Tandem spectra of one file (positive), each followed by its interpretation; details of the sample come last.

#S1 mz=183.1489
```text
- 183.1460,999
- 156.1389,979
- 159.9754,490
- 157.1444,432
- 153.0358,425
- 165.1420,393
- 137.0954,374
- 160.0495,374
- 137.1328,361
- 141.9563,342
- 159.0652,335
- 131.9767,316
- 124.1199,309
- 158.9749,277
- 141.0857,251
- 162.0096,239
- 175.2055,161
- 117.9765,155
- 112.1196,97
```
Precursor loses HCN to 156.1389. By mass alone: 156.1389 C9H18NO+, 137.1328 C10H17+. Elutes at 4.5 min.

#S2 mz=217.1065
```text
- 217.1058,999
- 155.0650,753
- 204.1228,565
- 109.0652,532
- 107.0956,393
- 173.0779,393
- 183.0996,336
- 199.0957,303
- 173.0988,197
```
Tentative composition C10H17O5+. This ion alone may not settle the call. Some main peaks are unassigned, so the spectrum may be mixed. Elutes at 4.5 min.

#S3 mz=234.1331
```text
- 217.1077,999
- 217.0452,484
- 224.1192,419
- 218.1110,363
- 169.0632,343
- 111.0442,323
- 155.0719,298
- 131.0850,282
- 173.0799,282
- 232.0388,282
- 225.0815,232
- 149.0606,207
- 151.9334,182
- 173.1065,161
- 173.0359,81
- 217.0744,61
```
Tentative composition C10H20NO5+. Some main peaks are unassigned, so the spectrum may be mixed. Elutes at 4.6 min.

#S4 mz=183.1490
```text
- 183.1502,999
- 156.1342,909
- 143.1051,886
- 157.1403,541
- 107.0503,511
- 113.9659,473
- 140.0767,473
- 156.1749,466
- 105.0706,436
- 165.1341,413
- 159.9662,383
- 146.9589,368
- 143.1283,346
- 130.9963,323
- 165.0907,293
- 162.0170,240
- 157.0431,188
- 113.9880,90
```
Tentative composition C10H19N2O+. This spectrum alone may not be enough to confirm it. Some main peaks are unassigned, so the spectrum may be mixed. Elutes at 4.6 min.

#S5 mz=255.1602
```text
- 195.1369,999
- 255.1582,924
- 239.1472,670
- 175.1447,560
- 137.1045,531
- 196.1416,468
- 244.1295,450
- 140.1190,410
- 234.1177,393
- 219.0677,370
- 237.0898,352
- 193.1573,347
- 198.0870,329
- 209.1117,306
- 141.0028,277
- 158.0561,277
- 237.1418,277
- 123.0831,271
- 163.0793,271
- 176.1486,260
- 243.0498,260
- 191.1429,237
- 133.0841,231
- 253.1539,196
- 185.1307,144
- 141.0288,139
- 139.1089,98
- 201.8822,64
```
Tentative composition C14H23O4+. This scan alone may not settle the call. Some main peaks are unassigned, so the spectrum may be mixed. Elutes at 4.6 min.

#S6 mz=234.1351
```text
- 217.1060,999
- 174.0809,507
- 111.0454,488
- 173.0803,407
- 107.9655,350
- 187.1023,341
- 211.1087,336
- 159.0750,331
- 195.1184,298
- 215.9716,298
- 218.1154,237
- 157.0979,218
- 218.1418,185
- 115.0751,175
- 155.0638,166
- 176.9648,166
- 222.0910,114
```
Composition C10H20NO5+; not identified further. This scan alone may not settle the call. Elutes at 4.7 min.

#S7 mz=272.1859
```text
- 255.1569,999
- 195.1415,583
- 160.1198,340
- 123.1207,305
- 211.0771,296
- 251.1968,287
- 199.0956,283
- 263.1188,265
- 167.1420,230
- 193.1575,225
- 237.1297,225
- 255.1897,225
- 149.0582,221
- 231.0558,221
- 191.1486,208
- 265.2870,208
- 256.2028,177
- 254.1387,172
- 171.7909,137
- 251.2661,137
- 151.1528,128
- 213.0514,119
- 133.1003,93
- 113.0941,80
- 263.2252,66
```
Tentative composition C14H26NO4+. Some main peaks are unassigned, so the spectrum may be mixed. Elutes at 4.7 min.

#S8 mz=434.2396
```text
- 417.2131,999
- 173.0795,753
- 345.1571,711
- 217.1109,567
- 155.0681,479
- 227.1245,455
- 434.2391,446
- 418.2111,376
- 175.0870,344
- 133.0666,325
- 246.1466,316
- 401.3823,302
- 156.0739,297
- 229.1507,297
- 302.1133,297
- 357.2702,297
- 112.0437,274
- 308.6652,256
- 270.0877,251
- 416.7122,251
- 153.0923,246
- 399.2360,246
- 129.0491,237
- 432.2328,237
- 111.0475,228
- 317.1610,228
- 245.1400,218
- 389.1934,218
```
Tentative composition C20H36NO9+. This scan alone may not settle the call. Elutes at 4.7 min.

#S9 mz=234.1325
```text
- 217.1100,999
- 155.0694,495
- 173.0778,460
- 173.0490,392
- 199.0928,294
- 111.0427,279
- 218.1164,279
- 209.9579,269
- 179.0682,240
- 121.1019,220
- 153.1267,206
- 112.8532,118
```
Composition C10H20NO5+; not identified further. Elutes at 4.8 min.

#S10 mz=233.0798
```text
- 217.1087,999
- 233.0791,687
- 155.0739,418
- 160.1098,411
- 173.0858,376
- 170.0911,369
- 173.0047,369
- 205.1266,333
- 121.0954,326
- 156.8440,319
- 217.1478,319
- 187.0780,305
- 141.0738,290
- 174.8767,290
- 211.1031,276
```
Tentative composition C11H14NaO4+. This scan alone may not settle the call. Some main peaks are unassigned, so the spectrum may be mixed. Elutes at 4.8 min.

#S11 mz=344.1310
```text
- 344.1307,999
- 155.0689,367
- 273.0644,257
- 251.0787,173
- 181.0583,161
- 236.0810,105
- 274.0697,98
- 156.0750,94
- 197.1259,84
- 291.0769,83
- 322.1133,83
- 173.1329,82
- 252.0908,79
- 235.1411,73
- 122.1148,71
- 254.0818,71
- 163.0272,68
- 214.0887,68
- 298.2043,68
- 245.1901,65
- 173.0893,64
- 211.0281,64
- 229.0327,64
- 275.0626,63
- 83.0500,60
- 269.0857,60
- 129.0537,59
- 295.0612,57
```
By mass alone: 173.1329 C13H17+, 83.0500 C5H7O+. Elutes at 5.0 min.

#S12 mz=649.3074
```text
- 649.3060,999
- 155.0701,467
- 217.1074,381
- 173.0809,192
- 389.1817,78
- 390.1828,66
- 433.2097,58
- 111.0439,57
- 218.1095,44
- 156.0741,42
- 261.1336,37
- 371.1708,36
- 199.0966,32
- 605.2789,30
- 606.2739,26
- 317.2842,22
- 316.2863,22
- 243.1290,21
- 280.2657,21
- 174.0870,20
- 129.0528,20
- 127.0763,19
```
Tentative composition C30H49O15+. Estimated probability 0.66. Elutes at 5.0 min.
Structure candidates for C30H48O15 [M+H]+, most likely first: O=C1CCCCC(=O)OCCOCCOC(=O)CCCCC(=O)OCCOCCOC(=O)CCCCC(=O)OCCOCCO1 (in silico) 0.22; other 0.78
Peaks: 111.0439 C6H7O2+; 127.0763 C7H11O2+; 155.0701 C8H11O3+; 173.0809 C8H13O4+; 199.0966 C10H15O4+; 217.1074 C10H17O5+; 261.1336 C12H21O6+; 317.2842 C22H37O+; 371.1708 C18H27O8+; 389.1817 C18H29O9+; 433.2097 C20H33O10+; 605.2789 C28H45O14+; 649.3060 C30H49O15+ precursor

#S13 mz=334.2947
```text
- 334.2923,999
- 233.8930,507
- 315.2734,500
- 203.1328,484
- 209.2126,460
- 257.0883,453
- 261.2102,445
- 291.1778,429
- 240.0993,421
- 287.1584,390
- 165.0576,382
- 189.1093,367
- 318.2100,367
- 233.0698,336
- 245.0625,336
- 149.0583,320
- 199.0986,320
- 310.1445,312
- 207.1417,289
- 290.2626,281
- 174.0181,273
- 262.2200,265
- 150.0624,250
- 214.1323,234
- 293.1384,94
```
Tentative composition C18H40NO4+. This scan alone may not settle the call. Some main peaks are unassigned, so the spectrum may be mixed. Elutes at 5.0 min.

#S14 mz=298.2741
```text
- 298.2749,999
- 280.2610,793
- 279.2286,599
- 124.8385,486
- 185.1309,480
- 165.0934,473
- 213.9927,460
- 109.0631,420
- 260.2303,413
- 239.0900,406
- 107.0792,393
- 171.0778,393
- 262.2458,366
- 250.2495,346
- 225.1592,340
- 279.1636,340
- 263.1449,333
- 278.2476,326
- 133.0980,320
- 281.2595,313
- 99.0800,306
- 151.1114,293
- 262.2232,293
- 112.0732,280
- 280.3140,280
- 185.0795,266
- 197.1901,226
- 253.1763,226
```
Composition C18H36NO2+; not identified further. Some main peaks are unassigned, so the spectrum may be mixed. Elutes at 5.0 min.

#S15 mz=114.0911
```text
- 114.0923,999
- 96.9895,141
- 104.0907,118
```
Tentative composition C6H12NO+. This scan alone may not settle the call. Elutes at 5.0 min.

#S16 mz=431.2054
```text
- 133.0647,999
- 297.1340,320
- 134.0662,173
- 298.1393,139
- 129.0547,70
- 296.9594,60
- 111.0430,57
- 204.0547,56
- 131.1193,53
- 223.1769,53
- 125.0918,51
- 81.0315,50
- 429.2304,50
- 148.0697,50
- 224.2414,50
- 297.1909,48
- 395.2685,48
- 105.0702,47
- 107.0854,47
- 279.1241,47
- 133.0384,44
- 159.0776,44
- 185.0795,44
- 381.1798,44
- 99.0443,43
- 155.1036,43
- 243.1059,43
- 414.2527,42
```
Tentative composition C24H31O7+. Estimated probability 0.62. Elutes at 5.1 min.
Peaks: 99.0443 C5H7O2+; 105.0702 C8H9+; 107.0854 C8H11+; 111.0430 C6H7O2+; 129.0547 C6H9O3+; 133.0647 C9H9O+; 185.0795 C9H13O4+; 279.1241 C15H19O5+; 297.1340 C15H21O6+

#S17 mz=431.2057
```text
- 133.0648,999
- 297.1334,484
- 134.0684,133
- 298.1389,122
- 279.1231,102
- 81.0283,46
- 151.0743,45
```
Tentative composition C24H31O7+. Estimated probability 0.67. Elutes at 5.1 min.
Peaks: 133.0648 C9H9O+; 151.0743 C9H11O2+; 279.1231 C15H19O5+; 297.1334 C15H21O6+

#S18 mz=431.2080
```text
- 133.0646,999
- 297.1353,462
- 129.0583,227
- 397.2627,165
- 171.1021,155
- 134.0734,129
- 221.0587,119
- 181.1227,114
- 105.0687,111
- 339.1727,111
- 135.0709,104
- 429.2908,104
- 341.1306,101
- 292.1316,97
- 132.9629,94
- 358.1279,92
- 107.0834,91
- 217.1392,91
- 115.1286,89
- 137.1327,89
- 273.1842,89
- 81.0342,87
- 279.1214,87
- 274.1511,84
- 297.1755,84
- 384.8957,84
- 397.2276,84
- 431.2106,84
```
Tentative composition C24H31O7+. This scan alone may not settle the call. Estimated probability 0.79. Elutes at 5.1 min.
Peaks: 81.0342 C5H5O+; 105.0687 C8H9+; 133.0646 C9H9O+; 134.0734 C9H10O+•; 137.1327 C10H17+; 171.1021 C9H15O3+; 181.1227 C11H17O2+; 221.0587 C15H9O2+; 273.1842 C18H25O2+; 279.1214 C15H19O5+; 297.1353 C15H21O6+; 431.2106 C24H31O7+ precursor

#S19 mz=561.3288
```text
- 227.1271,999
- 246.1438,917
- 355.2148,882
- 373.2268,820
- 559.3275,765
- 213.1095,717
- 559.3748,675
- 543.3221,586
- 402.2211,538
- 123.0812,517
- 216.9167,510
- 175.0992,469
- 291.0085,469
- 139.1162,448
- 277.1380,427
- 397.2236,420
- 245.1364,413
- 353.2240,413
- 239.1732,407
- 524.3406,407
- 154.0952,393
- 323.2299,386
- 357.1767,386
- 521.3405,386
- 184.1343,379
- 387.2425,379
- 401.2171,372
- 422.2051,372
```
Composition C28H49O11+; not identified further. This scan alone may not settle the call. Some main peaks are unassigned, so the spectrum may be mixed. Elutes at 5.1 min.

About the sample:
Source given for the study: Homo sapiens
Instrument: maXis
Study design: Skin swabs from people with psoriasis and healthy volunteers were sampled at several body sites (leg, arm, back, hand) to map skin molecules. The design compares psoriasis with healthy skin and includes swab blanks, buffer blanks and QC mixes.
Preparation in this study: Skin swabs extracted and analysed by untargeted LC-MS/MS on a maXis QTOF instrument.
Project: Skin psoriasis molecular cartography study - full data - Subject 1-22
Keywords: Skin, Psoriasis
Accession: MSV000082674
